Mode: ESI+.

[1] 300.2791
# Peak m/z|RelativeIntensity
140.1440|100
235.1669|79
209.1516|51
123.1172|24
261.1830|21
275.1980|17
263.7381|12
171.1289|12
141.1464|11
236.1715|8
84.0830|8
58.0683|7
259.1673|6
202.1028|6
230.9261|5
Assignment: Not annotated. tR 4.0 min.

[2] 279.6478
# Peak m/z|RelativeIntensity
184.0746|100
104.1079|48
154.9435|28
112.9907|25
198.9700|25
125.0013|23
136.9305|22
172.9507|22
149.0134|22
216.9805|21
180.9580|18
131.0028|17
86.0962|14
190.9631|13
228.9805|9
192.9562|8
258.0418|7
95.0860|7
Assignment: Not annotated. tR 6.2 min.

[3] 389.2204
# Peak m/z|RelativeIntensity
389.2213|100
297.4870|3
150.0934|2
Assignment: Best ion formula, uncertain: C21H25N8+. This scan alone may not settle the call. tR 5.4 min.

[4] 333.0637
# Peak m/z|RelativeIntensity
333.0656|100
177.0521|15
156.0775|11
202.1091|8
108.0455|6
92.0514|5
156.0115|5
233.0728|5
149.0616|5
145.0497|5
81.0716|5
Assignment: [M+Na]+ of C12H14N4O4S; best candidate, uncertain: Sulfadimethoxine, COc1cc(NS(=O)(=O)c2ccc(N)cc2)nc(OC)n1. tR 3.9 min.
Ranked candidates for C12H14N4O4S [M+Na]+: 0.54 Sulfadimethoxine, COc1cc(NS(=O)(=O)c2ccc(N)cc2)nc(OC)n1; 0.05 Sulfadoxine, COc1ncnc(NS(=O)(=O)c2ccc(N)cc2)c1OC; 0.03 sulphamoprine, COc1cc(OC)nc(NS(=O)(=O)c2ccc(N)cc2)n1; 0.38 none of these
Peak formulas, by exact mass: 108.0455 C6H6NO+; 149.0616 C9H9O2+; 156.0115 C6H6NO2S+; 156.0775 C6H10N3O2+; 177.0521 C6H8N3NaO2+•; 333.0656 C12H14N4NaO4S+ (precursor)

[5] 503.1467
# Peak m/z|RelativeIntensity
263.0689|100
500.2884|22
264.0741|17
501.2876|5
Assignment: Best ion formula, uncertain: C30H24NaO6+. tR 5.3 min.
Peak formulas, by exact mass: 263.0689 C15H12NaO3+

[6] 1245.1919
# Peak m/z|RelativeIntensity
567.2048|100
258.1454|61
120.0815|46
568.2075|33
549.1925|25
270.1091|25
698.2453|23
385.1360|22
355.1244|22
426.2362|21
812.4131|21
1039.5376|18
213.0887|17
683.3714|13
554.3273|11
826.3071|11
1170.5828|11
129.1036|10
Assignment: By mass alone: 129.1036 C6H13N2O+, 120.0815 C8H10N+. Possible markers: 120.0815 (phenylalanine immonium). tR 5.0 min.

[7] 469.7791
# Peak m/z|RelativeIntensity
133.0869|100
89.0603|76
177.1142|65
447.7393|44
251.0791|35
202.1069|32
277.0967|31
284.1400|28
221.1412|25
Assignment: By mass alone: 133.0869 C6H13O3+, 89.0603 C4H9O2+. Possible markers: 133.0869 (polyethylene glycol unit), 89.0603 (polyethylene glycol unit). tR 3.8 min.

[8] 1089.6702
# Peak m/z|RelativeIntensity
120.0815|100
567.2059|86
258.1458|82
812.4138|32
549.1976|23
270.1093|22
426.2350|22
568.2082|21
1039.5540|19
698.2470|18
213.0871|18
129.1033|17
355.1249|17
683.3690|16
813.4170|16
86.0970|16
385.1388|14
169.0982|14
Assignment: By mass alone: 129.1033 C6H13N2O+, 120.0815 C8H10N+, 86.0970 C5H12N+. Possible markers: 120.0815 (phenylalanine immonium), 86.0970 (leucine or isoleucine immonium). tR 5.0 min.

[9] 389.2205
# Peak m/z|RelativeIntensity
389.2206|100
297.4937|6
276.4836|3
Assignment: Best ion formula, uncertain: C21H25N8+. This scan alone may not settle the call. tR 5.4 min.

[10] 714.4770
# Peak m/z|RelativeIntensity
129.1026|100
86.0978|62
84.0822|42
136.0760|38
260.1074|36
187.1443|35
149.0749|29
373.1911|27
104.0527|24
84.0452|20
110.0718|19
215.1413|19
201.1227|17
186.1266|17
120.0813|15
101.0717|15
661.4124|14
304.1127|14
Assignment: By mass alone: 120.0813 C8H10N+, 110.0718 C5H8N3+, 101.0717 C4H9N2O+, 86.0978 C5H12N+, 84.0822 C5H10N+, 84.0452 C4H6NO+. Possible markers: 120.0813 (phenylalanine immonium), 110.0718 (histidine immonium), 86.0978 (leucine or isoleucine immonium). tR 3.9 min.

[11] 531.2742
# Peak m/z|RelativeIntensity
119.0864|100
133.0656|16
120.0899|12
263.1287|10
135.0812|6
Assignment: Candidate ion formulas, none certain: C25H43N2O8S+ (94% of fragment height). By mass alone: 119.0864 C9H11+. tR 5.7 min.

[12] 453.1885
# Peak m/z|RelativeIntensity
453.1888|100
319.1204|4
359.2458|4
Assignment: Best ion formula, uncertain: C24H30NaO7+. This scan alone may not settle the call. tR 5.6 min.
Peak formulas, by exact mass: 319.1204 C17H19O6+; 453.1888 C24H30NaO7+ (precursor)

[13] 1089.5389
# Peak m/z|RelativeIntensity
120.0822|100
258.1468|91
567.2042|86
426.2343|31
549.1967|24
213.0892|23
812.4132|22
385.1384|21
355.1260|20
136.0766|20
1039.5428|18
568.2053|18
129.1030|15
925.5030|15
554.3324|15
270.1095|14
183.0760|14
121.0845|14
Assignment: By mass alone: 120.0822 C8H10N+. Possible markers: 120.0822 (phenylalanine immonium). tR 5.0 min.

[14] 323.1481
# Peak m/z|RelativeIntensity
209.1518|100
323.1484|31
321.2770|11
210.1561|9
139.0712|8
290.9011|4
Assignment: Best ion formula, uncertain: C15H24NaO6+. This scan alone may not settle the call. tR 5.4 min.
Peak formulas, by exact mass: 209.1518 C11H22NaO2+; 323.1484 C15H24NaO6+ (precursor)

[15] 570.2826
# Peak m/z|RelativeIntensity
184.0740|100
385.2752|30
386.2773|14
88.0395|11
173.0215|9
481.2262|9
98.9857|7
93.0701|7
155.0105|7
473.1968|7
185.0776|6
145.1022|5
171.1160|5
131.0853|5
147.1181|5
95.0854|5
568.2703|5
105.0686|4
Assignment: Probably LPS 22:6, C28H44NO9P, as [M+H]+. tR 6.2 min.
Peak formulas, by exact mass: 88.0395 C3H6NO2+; 93.0701 C7H9+; 95.0854 C7H11+; 98.9857 H4O4P+; 145.1022 C11H13+; 147.1181 C11H15+; 155.0105 C3H8O5P+; 173.0215 C3H10O6P+; 184.0740 C5H15NO4P+; 473.1968 C22H34O9P+

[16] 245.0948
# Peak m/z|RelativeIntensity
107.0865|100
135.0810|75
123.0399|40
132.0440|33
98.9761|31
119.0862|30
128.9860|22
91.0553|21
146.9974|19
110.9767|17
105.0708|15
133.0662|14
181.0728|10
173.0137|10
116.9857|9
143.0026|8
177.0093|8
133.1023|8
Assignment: By mass alone: 133.1023 C10H13+, 119.0862 C9H11+, 107.0865 C8H11+, 105.0708 C8H9+, 91.0553 C7H7+. Possible markers: 91.0553 (benzyl or tropylium). tR 5.7 min.

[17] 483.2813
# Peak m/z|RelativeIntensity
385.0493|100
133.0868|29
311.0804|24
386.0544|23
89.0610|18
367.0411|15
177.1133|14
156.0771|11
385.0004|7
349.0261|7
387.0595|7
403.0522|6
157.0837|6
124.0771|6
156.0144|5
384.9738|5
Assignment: By mass alone: 156.0771 C6H10N3O2+, 124.0771 C7H10NO+, 89.0610 C4H9O2+. Possible markers: 89.0610 (polyethylene glycol unit). tR 3.8 min.

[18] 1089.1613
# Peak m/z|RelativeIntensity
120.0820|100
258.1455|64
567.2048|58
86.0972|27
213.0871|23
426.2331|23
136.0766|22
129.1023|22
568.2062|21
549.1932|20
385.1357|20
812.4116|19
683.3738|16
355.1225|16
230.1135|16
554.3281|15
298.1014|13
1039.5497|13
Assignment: By mass alone: 120.0820 C8H10N+, 86.0972 C5H12N+. Possible markers: 120.0820 (phenylalanine immonium), 86.0972 (leucine or isoleucine immonium). tR 5.0 min.

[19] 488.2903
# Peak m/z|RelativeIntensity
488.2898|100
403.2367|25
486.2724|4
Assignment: Best ion formula, uncertain: C28H39N3NaO3+. This scan alone may not settle the call. tR 5.2 min.
Peak formulas, by exact mass: 403.2367 C24H32N2NaO2+; 488.2898 C28H39N3NaO3+ (precursor)

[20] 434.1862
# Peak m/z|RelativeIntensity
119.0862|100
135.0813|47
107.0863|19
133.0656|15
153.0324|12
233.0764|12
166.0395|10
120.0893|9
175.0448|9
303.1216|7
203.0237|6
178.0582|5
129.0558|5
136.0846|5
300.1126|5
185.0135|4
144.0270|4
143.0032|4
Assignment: By mass alone: 119.0862 C9H11+, 107.0863 C8H11+. tR 5.7 min.

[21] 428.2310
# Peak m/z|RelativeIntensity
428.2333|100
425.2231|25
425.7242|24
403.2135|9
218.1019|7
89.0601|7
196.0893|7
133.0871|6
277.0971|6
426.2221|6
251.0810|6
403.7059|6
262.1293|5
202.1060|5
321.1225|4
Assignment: By mass alone: 133.0871 C6H13O3+, 89.0601 C4H9O2+. Possible markers: 133.0871 (polyethylene glycol unit), 89.0601 (polyethylene glycol unit). tR 3.7 min.

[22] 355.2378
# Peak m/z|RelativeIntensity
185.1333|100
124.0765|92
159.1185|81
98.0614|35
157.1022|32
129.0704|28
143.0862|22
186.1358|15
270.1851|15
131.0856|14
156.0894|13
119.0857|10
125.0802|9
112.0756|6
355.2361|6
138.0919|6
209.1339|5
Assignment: Best ion formula, uncertain: C22H31N2O2+. tR 5.1 min.
Peak formulas, by exact mass: 98.0614 C5H8NO+; 112.0756 C6H10NO+; 119.0857 C9H11+; 124.0765 C7H10NO+; 129.0704 C10H9+; 131.0856 C10H11+; 138.0919 C8H12NO+; 143.0862 C11H11+; 157.1022 C12H13+; 159.1185 C12H15+; 185.1333 C14H17+; 209.1339 C16H17+; 355.2361 C22H31N2O2+ (precursor)

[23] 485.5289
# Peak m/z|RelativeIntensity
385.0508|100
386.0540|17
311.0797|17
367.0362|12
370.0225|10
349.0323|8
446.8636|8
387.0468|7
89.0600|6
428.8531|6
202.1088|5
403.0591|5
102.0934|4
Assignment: Reads as inorganic or metal-containing ion. This scan alone may not settle the call. tR 3.9 min.

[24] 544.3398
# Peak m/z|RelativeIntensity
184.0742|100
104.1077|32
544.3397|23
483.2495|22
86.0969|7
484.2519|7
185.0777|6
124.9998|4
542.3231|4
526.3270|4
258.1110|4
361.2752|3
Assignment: Probably LPC 20:4, C28H50NO7P, as [M+H]+. tR 6.2 min.
Peak formulas, by exact mass: 86.0969 C5H12N+; 104.1077 C5H14NO+; 124.9998 C2H6O4P+; 184.0742 C5H15NO4P+; 544.3397 C28H51NO7P+ (precursor)

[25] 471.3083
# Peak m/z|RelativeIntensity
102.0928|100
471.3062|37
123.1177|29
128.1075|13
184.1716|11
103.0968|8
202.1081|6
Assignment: Best ion formula, uncertain: C24H43N2O7+. tR 4.7 min.
Peak formulas, by exact mass: 102.0928 C5H12NO+; 123.1177 C9H15+; 128.1075 C7H14NO+; 184.1716 C11H22NO+; 202.1081 C9H16NO4+; 471.3062 C24H43N2O7+ (precursor)

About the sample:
Source: Mus musculus
Mass spectrometer: impact
Preparation in this study: Tissue extracts analysed by C18 reversed-phase UHPLC on a Bruker maXis Impact, positive polarity LC-MS/MS.
Sample metadata: material: cervix; method: C18 RP-UHPLC positive maXis Impact; treatment: Trichomonas colonization
